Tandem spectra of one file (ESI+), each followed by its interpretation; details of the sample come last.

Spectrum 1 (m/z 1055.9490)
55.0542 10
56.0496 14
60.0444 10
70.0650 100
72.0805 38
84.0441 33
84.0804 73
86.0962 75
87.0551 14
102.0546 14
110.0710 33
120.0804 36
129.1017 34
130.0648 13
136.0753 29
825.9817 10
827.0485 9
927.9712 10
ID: Small ions: 130.0648 C9H8N+, 120.0804 C8H10N+, 102.0546 C4H8NO2+, 87.0551 C3H7N2O+, 86.0962 C5H12N+, 84.0804 C5H10N+, 84.0441 C4H6NO+, 72.0805 C4H10N+, 70.0650 C4H8N+, 60.0444 C2H6NO+, 56.0496 C3H6N+, 55.0542 C4H7+. Commonly read as 120.0804 (phenylalanine immonium), 86.0962 (leucine or isoleucine immonium), 84.0804 (lysine or pipecolate immonium), though other structures fit. RT 5.7 min.

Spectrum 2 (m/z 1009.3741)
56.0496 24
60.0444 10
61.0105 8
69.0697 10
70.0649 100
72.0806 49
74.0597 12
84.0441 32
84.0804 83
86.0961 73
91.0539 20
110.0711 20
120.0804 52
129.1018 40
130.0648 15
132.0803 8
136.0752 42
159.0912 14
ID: Small ions: 159.0912 C10H11N2+, 132.0803 C9H10N+, 130.0648 C9H8N+, 120.0804 C8H10N+, 91.0539 C7H7+, 86.0961 C5H12N+, 84.0804 C5H10N+, 84.0441 C4H6NO+, 74.0597 C3H8NO+, 72.0806 C4H10N+, 70.0649 C4H8N+, 69.0697 C5H9+, 60.0444 C2H6NO+, 56.0496 C3H6N+. Commonly read as 120.0804 (phenylalanine immonium), 91.0539 (benzyl or tropylium), 86.0961 (leucine or isoleucine immonium), though other structures fit. RT 5.7 min.

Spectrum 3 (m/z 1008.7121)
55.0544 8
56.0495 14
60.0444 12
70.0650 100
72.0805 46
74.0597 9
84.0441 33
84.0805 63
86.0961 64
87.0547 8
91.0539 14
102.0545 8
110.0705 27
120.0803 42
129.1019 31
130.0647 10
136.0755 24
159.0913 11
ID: Small ions: 159.0913 C10H11N2+, 136.0755 C8H10NO+, 130.0647 C9H8N+, 120.0803 C8H10N+, 110.0705 C5H8N3+, 102.0545 C4H8NO2+, 91.0539 C7H7+, 87.0547 C3H7N2O+, 86.0961 C5H12N+, 84.0805 C5H10N+, 84.0441 C4H6NO+, 74.0597 C3H8NO+, 72.0805 C4H10N+, 70.0650 C4H8N+, 60.0444 C2H6NO+, 56.0495 C3H6N+, 55.0544 C4H7+. Commonly read as 136.0755 (tyrosine immonium), 120.0803 (phenylalanine immonium), 110.0705 (histidine immonium), though other structures fit. RT 5.8 min.

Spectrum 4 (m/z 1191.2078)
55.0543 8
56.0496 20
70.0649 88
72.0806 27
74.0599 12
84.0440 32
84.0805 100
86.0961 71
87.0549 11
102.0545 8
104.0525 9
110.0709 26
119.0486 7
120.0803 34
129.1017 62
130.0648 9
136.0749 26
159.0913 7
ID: Small ions: 159.0913 C10H11N2+, 130.0648 C9H8N+, 120.0803 C8H10N+, 102.0545 C4H8NO2+, 87.0549 C3H7N2O+, 86.0961 C5H12N+, 84.0805 C5H10N+, 84.0440 C4H6NO+, 74.0599 C3H8NO+, 72.0806 C4H10N+, 70.0649 C4H8N+, 56.0496 C3H6N+, 55.0543 C4H7+. Commonly read as 120.0803 (phenylalanine immonium), 86.0961 (leucine or isoleucine immonium), 84.0805 (lysine or pipecolate immonium), though other structures fit. RT 5.8 min.

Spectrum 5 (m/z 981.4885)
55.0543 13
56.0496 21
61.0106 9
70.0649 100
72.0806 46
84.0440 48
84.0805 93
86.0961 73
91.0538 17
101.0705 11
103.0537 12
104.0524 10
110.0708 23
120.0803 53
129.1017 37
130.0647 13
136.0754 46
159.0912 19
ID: Small ions: 159.0912 C10H11N2+, 130.0647 C9H8N+, 120.0803 C8H10N+, 103.0537 C8H7+, 101.0705 C4H9N2O+, 91.0538 C7H7+, 86.0961 C5H12N+, 84.0805 C5H10N+, 84.0440 C4H6NO+, 72.0806 C4H10N+, 70.0649 C4H8N+, 56.0496 C3H6N+, 55.0543 C4H7+. Commonly read as 159.0912 (tryptophan immonium), 120.0803 (phenylalanine immonium), 91.0538 (benzyl or tropylium), though other structures fit. RT 5.8 min.

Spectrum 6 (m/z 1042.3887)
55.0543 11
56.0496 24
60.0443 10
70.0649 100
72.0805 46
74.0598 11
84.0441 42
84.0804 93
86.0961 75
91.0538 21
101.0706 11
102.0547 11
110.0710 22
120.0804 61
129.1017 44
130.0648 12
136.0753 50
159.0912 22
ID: Small ions: 159.0912 C10H11N2+, 130.0648 C9H8N+, 120.0804 C8H10N+, 102.0547 C4H8NO2+, 101.0706 C4H9N2O+, 91.0538 C7H7+, 86.0961 C5H12N+, 84.0804 C5H10N+, 84.0441 C4H6NO+, 74.0598 C3H8NO+, 72.0805 C4H10N+, 70.0649 C4H8N+, 60.0443 C2H6NO+, 56.0496 C3H6N+, 55.0543 C4H7+. Commonly read as 159.0912 (tryptophan immonium), 120.0804 (phenylalanine immonium), 91.0538 (benzyl or tropylium), though other structures fit. RT 5.8 min.

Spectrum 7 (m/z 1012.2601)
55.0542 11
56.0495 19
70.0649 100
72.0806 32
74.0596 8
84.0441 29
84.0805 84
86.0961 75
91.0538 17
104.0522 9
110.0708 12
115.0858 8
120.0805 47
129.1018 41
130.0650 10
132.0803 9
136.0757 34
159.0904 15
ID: Small ions: 159.0904 C10H11N2+, 136.0757 C8H10NO+, 132.0803 C9H10N+, 130.0650 C9H8N+, 120.0805 C8H10N+, 115.0858 C5H11N2O+, 91.0538 C7H7+, 86.0961 C5H12N+, 84.0805 C5H10N+, 84.0441 C4H6NO+, 74.0596 C3H8NO+, 72.0806 C4H10N+, 70.0649 C4H8N+, 56.0495 C3H6N+, 55.0542 C4H7+. Commonly read as 159.0904 (tryptophan immonium), 136.0757 (tyrosine immonium), 120.0805 (phenylalanine immonium), though other structures fit. RT 5.9 min.

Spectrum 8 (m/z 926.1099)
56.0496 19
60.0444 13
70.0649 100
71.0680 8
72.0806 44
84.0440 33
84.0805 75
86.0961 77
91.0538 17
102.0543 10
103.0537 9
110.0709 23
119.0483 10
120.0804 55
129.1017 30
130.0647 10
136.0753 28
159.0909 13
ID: Small ions: 159.0909 C10H11N2+, 130.0647 C9H8N+, 120.0804 C8H10N+, 103.0537 C8H7+, 102.0543 C4H8NO2+, 91.0538 C7H7+, 86.0961 C5H12N+, 84.0805 C5H10N+, 84.0440 C4H6NO+, 72.0806 C4H10N+, 70.0649 C4H8N+, 60.0444 C2H6NO+, 56.0496 C3H6N+. Commonly read as 120.0804 (phenylalanine immonium), 91.0538 (benzyl or tropylium), 86.0961 (leucine or isoleucine immonium), though other structures fit. RT 5.9 min.

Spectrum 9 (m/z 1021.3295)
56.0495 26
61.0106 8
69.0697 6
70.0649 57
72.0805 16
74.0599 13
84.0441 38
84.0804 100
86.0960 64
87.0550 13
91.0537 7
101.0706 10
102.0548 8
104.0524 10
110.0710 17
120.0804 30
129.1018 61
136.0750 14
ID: Small ions: 120.0804 C8H10N+, 102.0548 C4H8NO2+, 101.0706 C4H9N2O+, 91.0537 C7H7+, 87.0550 C3H7N2O+, 86.0960 C5H12N+, 84.0804 C5H10N+, 84.0441 C4H6NO+, 74.0599 C3H8NO+, 72.0805 C4H10N+, 70.0649 C4H8N+, 69.0697 C5H9+, 56.0495 C3H6N+. Commonly read as 120.0804 (phenylalanine immonium), 86.0960 (leucine or isoleucine immonium), 84.0804 (lysine or pipecolate immonium), though other structures fit. RT 5.9 min.

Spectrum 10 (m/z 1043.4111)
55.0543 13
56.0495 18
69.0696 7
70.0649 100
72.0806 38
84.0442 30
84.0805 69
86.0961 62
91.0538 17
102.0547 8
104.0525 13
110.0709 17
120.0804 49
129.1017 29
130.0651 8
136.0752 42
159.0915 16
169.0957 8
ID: Small ions: 130.0651 C9H8N+, 120.0804 C8H10N+, 102.0547 C4H8NO2+, 91.0538 C7H7+, 86.0961 C5H12N+, 84.0805 C5H10N+, 84.0442 C4H6NO+, 72.0806 C4H10N+, 70.0649 C4H8N+, 69.0696 C5H9+, 56.0495 C3H6N+, 55.0543 C4H7+. Commonly read as 120.0804 (phenylalanine immonium), 91.0538 (benzyl or tropylium), 86.0961 (leucine or isoleucine immonium), though other structures fit. RT 5.9 min.

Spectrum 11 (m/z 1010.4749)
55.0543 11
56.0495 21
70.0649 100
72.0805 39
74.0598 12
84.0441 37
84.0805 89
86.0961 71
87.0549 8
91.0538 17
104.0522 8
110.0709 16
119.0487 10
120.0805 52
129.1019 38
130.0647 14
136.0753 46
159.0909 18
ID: Small ions: 159.0909 C10H11N2+, 130.0647 C9H8N+, 120.0805 C8H10N+, 91.0538 C7H7+, 87.0549 C3H7N2O+, 86.0961 C5H12N+, 84.0805 C5H10N+, 84.0441 C4H6NO+, 74.0598 C3H8NO+, 72.0805 C4H10N+, 70.0649 C4H8N+, 56.0495 C3H6N+, 55.0543 C4H7+. Commonly read as 159.0909 (tryptophan immonium), 120.0805 (phenylalanine immonium), 91.0538 (benzyl or tropylium), though other structures fit. RT 5.9 min.

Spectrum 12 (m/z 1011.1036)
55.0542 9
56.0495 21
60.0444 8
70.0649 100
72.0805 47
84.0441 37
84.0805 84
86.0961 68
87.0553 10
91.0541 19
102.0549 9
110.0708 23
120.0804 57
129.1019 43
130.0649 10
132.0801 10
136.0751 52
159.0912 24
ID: Small ions: 159.0912 C10H11N2+, 132.0801 C9H10N+, 130.0649 C9H8N+, 120.0804 C8H10N+, 102.0549 C4H8NO2+, 91.0541 C7H7+, 87.0553 C3H7N2O+, 86.0961 C5H12N+, 84.0805 C5H10N+, 84.0441 C4H6NO+, 72.0805 C4H10N+, 70.0649 C4H8N+, 60.0444 C2H6NO+, 56.0495 C3H6N+, 55.0542 C4H7+. Commonly read as 159.0912 (tryptophan immonium), 120.0804 (phenylalanine immonium), 91.0541 (benzyl or tropylium), though other structures fit. RT 6.2 min.

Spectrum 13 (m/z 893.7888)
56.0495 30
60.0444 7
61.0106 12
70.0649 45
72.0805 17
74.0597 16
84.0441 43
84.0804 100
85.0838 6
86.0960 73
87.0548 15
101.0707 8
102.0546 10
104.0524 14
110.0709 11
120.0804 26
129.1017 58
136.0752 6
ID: Small ions: 120.0804 C8H10N+, 102.0546 C4H8NO2+, 101.0707 C4H9N2O+, 87.0548 C3H7N2O+, 86.0960 C5H12N+, 84.0804 C5H10N+, 84.0441 C4H6NO+, 74.0597 C3H8NO+, 72.0805 C4H10N+, 70.0649 C4H8N+, 60.0444 C2H6NO+, 56.0495 C3H6N+. Commonly read as 120.0804 (phenylalanine immonium), 86.0960 (leucine or isoleucine immonium), 84.0804 (lysine or pipecolate immonium), though other structures fit. RT 6.4 min.

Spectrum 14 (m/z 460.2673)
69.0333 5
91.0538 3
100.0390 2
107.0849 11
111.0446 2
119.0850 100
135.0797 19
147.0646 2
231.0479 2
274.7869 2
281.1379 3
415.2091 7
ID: Ion formula probably C26H38NO6+. This scan alone may not settle the call. RT 6.6 min.
Peaks:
  415.2091 C24H31O6+ (C2H7N lost)
  135.0797 C9H11O+
  119.0850 C9H11+
  107.0849 C8H11+
  69.0333 C4H5O+

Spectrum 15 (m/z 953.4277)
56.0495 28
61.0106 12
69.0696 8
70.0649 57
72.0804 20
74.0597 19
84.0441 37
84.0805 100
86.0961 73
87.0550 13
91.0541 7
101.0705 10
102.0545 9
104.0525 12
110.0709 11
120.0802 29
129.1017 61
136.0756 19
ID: Small ions: 136.0756 C8H10NO+, 120.0802 C8H10N+, 102.0545 C4H8NO2+, 101.0705 C4H9N2O+, 91.0541 C7H7+, 87.0550 C3H7N2O+, 86.0961 C5H12N+, 84.0805 C5H10N+, 84.0441 C4H6NO+, 74.0597 C3H8NO+, 72.0804 C4H10N+, 70.0649 C4H8N+, 69.0696 C5H9+, 56.0495 C3H6N+. Commonly read as 136.0756 (tyrosine immonium), 120.0802 (phenylalanine immonium), 86.0961 (leucine or isoleucine immonium), though other structures fit. RT 6.8 min.

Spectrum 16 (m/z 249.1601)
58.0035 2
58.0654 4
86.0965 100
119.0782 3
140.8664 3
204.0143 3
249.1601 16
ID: Ranked ion formulas (unconfirmed): C14H21N2O2+ (65% of fragment height). Small ions: 86.0965 C5H12N+. Commonly read as 86.0965 (leucine or isoleucine immonium), though other structures fit. RT 8.9 min.

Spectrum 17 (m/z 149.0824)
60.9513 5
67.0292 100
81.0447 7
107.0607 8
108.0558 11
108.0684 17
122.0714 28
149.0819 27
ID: Likely formula C7H8N4 ([M+H]+, ion C7H9N4+). RT 9.7 min.
Possible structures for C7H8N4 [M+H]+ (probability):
  (2,6-dimethylpyrimidin-4-yl)cyanamide, Cc1cc(NC#N)nc(C)n1 (0.15)
  5,7-dimethyl-[1,2,4]triazolo[1,5-a]pyrimidine, Cc1cc(C)n2ncnc2n1 (0.10)
  5,7-dimethyl-[1,2,4]triazolo[4,3-c]pyrimidine, Cc1cc2nncn2c(C)n1 (0.05)
  5,7-Dimethyl-[1,2,4]triazolo[4,3-a]pyrimidine, Cc1cc(C)n2cnnc2n1 (0.03)
  other (0.67)
Peaks:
  149.0819 C7H9N4+ precursor
  122.0714 C6H8N3+ (HCN lost)
  108.0684 C6H8N2+•
  108.0558 C5H6N3+ (C2H3N lost)
  107.0607 C6H7N2+ (CH2N2 lost)
  81.0447 C4H5N2+ (C3H4N2 lost)
  67.0292 C3H3N2+ (C4H6N2 lost)

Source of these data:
Organism or sample type: Mus musculus
Mass spectrometer: Q Exactive
Method: Q Exactive
Material: feces
Strain: C57BL/6J
Data set: Hyperglycemic Gut Antibiotic Resilience
Accession: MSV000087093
